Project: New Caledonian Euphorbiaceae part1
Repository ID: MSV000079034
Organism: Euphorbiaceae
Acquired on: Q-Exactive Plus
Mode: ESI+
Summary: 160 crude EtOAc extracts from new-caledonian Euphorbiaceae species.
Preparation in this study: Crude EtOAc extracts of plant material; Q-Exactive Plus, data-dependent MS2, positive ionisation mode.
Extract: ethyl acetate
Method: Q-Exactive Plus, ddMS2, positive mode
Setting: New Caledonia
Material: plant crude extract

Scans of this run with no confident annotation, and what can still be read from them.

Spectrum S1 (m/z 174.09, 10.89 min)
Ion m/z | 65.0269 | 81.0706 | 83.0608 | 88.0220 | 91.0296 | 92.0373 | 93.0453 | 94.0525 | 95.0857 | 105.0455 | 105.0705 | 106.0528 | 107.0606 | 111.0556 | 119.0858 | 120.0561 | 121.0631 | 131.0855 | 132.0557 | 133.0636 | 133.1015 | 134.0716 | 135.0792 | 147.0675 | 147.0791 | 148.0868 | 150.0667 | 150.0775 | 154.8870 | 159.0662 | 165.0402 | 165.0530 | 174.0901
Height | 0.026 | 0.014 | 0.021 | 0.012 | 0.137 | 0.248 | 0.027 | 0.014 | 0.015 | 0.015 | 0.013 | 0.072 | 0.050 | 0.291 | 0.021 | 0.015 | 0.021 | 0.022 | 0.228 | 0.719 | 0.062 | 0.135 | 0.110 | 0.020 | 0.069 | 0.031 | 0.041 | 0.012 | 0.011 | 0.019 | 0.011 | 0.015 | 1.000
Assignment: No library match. Formula: undetermined. By mass alone: 134.0716 C7H8N3+, 132.0557 C7H6N3+, 107.0606 C6H7N2+.

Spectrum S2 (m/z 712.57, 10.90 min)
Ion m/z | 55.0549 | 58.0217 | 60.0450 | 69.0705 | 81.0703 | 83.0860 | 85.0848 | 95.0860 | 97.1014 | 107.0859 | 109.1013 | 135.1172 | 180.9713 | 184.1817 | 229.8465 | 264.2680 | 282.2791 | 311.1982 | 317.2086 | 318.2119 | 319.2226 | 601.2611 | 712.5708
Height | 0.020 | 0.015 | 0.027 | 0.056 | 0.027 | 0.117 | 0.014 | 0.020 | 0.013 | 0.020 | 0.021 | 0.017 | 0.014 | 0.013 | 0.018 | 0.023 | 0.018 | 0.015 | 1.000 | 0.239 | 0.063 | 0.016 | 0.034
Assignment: Ion formula probably C47H76NaO3+. The selected precursor is its M+1 isotope peak.

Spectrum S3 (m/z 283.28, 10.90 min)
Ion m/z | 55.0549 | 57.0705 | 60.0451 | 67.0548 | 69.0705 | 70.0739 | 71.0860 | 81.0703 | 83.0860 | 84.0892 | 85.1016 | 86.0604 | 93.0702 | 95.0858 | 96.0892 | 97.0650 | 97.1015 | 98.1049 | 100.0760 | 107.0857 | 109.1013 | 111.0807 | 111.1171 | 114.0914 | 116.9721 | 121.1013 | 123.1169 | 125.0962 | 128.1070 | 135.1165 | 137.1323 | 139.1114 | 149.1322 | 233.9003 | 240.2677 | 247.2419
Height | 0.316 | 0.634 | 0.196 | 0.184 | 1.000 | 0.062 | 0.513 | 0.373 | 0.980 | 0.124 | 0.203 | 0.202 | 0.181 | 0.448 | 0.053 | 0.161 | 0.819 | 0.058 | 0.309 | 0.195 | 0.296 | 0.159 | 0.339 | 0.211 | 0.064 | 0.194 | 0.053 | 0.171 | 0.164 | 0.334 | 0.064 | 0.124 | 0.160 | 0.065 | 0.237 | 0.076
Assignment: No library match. Formula: undetermined. By mass alone: 83.0860 C6H11+, 81.0703 C6H9+, 71.0860 C5H11+, 69.0705 C5H9+, 67.0548 C5H7+, 60.0451 C2H6NO+, 57.0705 C4H9+, 55.0549 C4H7+.

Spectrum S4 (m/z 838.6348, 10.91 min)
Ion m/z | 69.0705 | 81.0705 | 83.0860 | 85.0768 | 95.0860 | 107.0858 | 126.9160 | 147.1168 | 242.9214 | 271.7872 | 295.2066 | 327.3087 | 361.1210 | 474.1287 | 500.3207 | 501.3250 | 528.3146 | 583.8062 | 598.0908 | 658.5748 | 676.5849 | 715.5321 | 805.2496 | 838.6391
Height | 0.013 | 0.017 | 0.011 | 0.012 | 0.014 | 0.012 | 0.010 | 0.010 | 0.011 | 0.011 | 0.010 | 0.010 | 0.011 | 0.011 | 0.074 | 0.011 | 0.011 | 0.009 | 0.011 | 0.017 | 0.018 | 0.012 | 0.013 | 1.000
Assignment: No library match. Formula: undetermined. By mass alone: 107.0858 C8H11+, 95.0860 C7H11+, 85.0768 C4H9N2+, 83.0860 C6H11+, 81.0705 C6H9+, 69.0705 C5H9+.

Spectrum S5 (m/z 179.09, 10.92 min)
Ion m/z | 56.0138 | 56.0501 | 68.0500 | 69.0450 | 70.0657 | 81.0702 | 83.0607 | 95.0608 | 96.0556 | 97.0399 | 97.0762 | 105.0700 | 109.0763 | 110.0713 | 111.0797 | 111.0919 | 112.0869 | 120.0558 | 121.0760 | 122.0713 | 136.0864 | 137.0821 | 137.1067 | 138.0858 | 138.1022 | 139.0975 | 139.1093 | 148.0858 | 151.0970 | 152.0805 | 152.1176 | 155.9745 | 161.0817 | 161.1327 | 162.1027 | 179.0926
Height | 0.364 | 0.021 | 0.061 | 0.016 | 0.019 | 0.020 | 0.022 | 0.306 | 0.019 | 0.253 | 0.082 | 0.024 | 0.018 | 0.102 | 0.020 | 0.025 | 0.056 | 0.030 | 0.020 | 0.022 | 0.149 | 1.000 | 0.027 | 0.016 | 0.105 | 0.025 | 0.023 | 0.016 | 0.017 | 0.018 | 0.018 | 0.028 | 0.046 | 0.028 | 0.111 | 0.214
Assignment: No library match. Formula: undetermined. By mass alone: 112.0869 C5H10N3+, 110.0713 C5H8N3+, 97.0762 C5H9N2+, 97.0399 C4H5N2O+, 95.0608 C5H7N2+, 68.0500 C4H6N+, 56.0138 C2H2NO+.

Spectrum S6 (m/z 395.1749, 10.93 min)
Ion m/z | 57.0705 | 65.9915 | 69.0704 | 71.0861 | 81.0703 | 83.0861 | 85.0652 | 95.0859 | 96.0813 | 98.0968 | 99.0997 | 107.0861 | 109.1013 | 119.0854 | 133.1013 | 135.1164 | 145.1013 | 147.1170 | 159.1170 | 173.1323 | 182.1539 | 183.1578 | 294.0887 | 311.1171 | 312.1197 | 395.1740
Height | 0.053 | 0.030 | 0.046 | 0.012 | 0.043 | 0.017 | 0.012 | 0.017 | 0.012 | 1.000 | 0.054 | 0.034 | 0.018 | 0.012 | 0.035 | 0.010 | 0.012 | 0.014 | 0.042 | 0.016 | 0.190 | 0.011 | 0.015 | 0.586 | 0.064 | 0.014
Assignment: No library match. Formula: undetermined. By mass alone: 98.0968 C6H12N+, 57.0705 C4H9+.

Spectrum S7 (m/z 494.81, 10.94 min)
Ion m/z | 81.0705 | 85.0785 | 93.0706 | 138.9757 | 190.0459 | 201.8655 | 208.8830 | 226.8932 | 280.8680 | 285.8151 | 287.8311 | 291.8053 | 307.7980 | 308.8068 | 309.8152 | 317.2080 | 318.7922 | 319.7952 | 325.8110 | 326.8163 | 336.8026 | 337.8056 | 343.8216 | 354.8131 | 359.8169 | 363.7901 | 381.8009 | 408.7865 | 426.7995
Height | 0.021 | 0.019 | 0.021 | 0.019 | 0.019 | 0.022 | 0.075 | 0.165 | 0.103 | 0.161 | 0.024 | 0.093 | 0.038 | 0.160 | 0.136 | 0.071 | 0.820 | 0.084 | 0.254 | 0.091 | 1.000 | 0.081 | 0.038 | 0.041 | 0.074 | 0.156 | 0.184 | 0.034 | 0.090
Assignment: Reads as inorganic or metal-containing ion.

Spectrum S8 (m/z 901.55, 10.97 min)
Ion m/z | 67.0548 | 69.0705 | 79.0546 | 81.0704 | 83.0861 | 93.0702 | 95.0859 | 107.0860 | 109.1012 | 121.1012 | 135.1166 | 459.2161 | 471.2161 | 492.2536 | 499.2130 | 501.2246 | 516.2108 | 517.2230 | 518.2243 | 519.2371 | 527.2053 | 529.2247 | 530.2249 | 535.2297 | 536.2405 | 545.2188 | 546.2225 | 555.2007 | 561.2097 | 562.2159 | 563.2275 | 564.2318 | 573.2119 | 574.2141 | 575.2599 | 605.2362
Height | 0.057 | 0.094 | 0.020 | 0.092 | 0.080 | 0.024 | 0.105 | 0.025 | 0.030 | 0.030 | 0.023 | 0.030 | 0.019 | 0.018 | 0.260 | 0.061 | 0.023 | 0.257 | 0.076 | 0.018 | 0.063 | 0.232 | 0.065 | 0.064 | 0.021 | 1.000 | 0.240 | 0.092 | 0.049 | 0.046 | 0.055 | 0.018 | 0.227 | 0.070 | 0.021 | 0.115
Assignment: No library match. Formula: undetermined. By mass alone: 95.0859 C7H11+, 83.0861 C6H11+, 81.0704 C6H9+, 69.0705 C5H9+, 67.0548 C5H7+.

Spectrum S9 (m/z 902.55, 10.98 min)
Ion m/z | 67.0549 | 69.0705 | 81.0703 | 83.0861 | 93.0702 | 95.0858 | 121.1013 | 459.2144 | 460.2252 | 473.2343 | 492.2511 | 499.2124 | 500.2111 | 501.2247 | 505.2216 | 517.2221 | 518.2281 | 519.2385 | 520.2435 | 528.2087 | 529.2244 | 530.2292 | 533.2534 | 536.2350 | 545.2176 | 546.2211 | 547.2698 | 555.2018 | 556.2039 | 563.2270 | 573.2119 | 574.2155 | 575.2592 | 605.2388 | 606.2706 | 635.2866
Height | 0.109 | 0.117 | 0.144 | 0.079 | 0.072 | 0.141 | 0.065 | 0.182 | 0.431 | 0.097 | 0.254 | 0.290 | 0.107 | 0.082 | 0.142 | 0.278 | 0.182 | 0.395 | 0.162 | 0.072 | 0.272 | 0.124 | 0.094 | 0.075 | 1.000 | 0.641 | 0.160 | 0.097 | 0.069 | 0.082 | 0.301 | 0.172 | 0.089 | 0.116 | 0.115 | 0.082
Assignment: Likely formula C55H72N4O7 ([M+H]+, ion C55H73N4O7+). The selected precursor is its M+1 isotope peak.

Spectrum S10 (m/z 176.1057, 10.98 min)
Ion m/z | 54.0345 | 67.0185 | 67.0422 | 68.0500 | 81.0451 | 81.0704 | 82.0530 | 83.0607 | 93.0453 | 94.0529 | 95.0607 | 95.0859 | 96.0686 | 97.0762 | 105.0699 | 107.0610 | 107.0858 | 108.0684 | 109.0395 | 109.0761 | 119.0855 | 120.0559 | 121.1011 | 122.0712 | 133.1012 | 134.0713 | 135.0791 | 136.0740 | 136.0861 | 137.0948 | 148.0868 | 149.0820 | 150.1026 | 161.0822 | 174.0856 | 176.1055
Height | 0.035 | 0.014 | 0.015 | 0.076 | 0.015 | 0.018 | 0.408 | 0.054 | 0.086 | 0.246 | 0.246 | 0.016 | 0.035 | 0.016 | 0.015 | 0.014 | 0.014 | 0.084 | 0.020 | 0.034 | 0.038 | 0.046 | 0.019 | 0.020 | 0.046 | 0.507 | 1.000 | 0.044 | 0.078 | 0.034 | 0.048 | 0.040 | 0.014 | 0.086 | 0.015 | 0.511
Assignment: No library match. Formula: undetermined. By mass alone: 134.0713 C7H8N3+, 68.0500 C4H6N+.
